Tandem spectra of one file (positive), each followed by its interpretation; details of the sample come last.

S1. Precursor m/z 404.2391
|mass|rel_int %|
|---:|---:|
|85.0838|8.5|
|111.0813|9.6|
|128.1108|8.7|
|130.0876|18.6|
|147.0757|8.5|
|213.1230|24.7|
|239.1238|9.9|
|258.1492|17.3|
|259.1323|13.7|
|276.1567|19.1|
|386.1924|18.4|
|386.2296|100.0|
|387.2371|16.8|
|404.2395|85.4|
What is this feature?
Tentative formulas, best first: C18H34N3O7+ 0.53. The first would be C18H33N3O7 as [M+H]+. Assuming C18H34N3O7+: main product ions: 386.2296 C18H32N3O6+, 259.1323 C16H19O3+, 258.1492 C16H20NO2+, 239.1238 C8H19N2O6+, 213.1230 C10H17N2O3+, 147.0757 C5H11N2O3+, 130.0876 C6H12NO2+, 111.0813 C7H11O+. Precursor loses H2O to 386.2296. Elutes at 122 s.

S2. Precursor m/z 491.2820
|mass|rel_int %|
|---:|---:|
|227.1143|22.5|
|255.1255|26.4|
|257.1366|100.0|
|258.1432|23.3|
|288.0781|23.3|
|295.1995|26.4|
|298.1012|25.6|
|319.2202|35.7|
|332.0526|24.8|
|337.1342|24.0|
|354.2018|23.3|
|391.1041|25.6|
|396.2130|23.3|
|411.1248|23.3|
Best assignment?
Ion formula C22H44NaO10+; adduct and structure open. Another ion of the same compound would help confirm this. Elutes at 162 s.

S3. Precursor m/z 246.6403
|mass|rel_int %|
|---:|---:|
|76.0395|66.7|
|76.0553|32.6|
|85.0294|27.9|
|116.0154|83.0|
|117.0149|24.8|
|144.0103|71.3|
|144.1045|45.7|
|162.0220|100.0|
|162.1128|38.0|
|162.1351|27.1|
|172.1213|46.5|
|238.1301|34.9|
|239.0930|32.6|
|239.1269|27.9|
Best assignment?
No confident match or formula. Elutes at 173 s.

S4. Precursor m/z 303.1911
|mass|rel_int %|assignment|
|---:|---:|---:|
|111.0806|39.0|C7H11O+|
|130.0904|7.9||
|156.0634|8.2||
|157.0965|39.5|C7H13N2O2+|
|158.0814|53.9|C7H12NO3+|
|159.0831|8.2||
|173.0878|7.7||
|175.1054|20.1||
|201.0854|13.2|C8H13N2O4+|
|239.1369|13.2|C12H19N2O3+|
|268.1546|10.0|C14H22NO4+|
|285.1808|100.0|C14H25N2O4+|
|286.1850|18.7||
|303.1908|14.1|C14H27N2O5+ precursor|
Best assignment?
Best ion formula, uncertain: C14H27N2O5+. (p = 0.57). Elutes at 173 s.

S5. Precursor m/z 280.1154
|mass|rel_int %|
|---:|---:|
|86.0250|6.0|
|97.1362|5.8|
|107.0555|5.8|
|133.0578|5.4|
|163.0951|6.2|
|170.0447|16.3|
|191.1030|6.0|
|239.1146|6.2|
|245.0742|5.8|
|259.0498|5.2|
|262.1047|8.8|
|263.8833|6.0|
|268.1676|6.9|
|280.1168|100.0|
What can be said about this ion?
Best ion formula, uncertain: C12H19NNaO5+. Another ion of the same compound would help confirm this. Elutes at 188 s.

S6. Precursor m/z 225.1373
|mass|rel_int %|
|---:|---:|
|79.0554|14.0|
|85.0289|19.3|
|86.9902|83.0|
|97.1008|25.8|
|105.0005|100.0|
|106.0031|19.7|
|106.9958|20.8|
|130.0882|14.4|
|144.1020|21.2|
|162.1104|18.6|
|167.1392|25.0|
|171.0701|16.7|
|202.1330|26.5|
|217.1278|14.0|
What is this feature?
By mass alone: 130.0882 C6H12NO2+, 97.1008 C7H13+, 79.0554 C6H7+. Elutes at 196 s.

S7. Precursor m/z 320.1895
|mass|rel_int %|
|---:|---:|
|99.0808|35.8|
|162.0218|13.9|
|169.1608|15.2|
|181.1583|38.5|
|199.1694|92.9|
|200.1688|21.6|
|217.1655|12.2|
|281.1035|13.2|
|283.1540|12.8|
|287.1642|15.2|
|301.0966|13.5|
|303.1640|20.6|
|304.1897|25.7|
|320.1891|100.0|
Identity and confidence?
Tentative formulas, best first: C15H30NO4S+ 0.23. Precursor loses NH3 to 303.1640. By mass alone: 169.1608 C11H21O+. Elutes at 201 s.

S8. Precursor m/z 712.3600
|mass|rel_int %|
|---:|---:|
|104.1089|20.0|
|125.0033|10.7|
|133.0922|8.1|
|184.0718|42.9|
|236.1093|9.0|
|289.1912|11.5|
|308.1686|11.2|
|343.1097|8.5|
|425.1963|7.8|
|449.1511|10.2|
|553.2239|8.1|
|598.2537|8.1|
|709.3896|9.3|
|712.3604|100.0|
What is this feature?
By mass alone: 104.1089 C5H14NO+. Often a marker: 104.1089 (choline); isomers are possible. Elutes at 214 s.

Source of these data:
Organism or sample type: Homo sapiens
Acquired on: maXis
This injection: time: Week 8; clinical group: healthy; material: skin swab, armpit; method: reverse phase C18, positive ESI, Maxis Impact II
Title: Lululemon clothes study
